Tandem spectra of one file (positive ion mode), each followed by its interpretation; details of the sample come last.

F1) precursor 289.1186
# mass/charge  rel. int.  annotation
152.0709  1.000  C8H10NO2+
134.0604  0.176  C8H8NO+
153.0742  0.101
90.9768  0.067
Which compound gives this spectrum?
Ion C15H17N2O4+, likely [M+H]+ of C15H16N2O4; structure open. Retention time: 1.5 min.

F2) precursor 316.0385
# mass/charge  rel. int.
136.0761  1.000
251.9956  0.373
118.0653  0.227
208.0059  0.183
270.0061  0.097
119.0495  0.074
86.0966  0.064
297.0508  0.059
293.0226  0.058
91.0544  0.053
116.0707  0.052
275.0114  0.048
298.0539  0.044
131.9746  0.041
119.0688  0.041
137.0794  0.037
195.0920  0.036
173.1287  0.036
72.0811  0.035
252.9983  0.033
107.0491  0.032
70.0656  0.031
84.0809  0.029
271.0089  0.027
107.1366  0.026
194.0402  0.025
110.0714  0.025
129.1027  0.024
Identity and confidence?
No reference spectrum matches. No confident formula. Low-mass fragments fit 118.0653 C8H8N+, 91.0544 C7H7+, 86.0966 C5H12N+. Retention time: 2.2 min.

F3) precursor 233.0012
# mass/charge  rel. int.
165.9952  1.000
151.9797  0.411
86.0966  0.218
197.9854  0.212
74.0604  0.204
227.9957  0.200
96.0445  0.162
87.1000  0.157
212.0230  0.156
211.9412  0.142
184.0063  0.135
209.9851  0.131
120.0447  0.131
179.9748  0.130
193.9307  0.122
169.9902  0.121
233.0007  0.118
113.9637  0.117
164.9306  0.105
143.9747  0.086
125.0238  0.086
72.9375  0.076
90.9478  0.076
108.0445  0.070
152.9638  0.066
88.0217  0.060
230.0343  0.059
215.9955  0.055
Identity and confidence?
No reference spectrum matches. No confident formula. Retention time: 0.7 min.

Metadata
Organism: Homo sapiens
Instrument: Q Exactive
Preparation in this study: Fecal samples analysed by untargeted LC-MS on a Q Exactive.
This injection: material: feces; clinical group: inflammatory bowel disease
Title: IBD Stool Samples Metabolomics
Accession: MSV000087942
